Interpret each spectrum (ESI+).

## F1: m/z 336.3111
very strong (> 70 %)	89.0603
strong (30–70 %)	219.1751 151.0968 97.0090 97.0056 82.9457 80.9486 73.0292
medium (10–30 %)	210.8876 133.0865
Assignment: [M+NH4]+ of C18H38O4; probably Triethylene Glycol Monododecyl Ether, CCCCCCCCCCCCOCCOCCOCCO or a near isomer. Much of the strong signal is not assigned to this ion. The spectrum may be mixed. It comes off at 68 s. Collision energy 27.5.

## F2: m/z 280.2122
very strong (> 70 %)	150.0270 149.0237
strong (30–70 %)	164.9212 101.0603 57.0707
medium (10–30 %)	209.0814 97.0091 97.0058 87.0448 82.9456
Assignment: Best ion formula, uncertain: C13H30NO5+. The spectrum may be mixed. It comes off at 22 s. Collision energy 27.5.

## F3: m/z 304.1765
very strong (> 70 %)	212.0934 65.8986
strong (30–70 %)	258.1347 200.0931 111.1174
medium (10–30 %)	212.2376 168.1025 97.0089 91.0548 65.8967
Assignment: Best ion formula, uncertain: C14H26NO6+. The call may need more than this one scan. (p = 0.76) The spectrum may be mixed. It comes off at 62 s. Collision energy 27.5.
Peak assignments: 91.0548: C7H7+; 111.1174: C8H15+; 168.1025: C9H14NO2+; 200.0931: C9H14NO4+; 258.1347: C12H20NO5+ (loss of C2H6O)

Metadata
Sample origin: Homo sapiens
MS platform: Thermo Q Exactive Orbitrap
Strain: TERT-hWA
Treatment: adipogenic differentiation cocktail
Extract: hexane phase
Time: day 12
Method: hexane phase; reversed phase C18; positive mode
Material: Adipocyte spheroids
Project: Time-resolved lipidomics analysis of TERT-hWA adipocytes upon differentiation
